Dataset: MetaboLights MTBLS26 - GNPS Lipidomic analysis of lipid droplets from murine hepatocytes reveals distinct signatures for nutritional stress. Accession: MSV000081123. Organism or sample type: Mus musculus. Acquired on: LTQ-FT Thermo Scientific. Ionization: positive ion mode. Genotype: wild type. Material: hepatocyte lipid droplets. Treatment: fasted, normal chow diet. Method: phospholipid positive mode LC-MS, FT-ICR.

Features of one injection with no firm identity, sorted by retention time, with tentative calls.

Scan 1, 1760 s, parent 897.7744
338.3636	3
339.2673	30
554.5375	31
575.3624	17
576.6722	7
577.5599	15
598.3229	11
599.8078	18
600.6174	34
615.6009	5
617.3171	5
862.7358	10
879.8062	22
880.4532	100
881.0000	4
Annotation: Tentative composition C57H102NO6+. The selected precursor is its M+1 isotope peak.

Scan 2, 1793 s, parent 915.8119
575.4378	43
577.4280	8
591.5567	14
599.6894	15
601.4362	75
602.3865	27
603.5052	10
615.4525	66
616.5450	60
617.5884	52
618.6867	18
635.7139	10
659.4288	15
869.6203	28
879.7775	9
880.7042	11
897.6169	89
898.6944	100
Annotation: The ion is C57H107N2O6+. This ion alone may not settle the call. Much of the strong signal is not assigned to this ion.

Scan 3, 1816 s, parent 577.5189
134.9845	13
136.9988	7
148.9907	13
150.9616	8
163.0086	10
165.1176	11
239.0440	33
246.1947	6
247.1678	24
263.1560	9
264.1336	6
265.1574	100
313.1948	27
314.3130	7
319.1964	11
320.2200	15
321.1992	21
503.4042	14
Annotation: Tentative composition C37H69O4+.
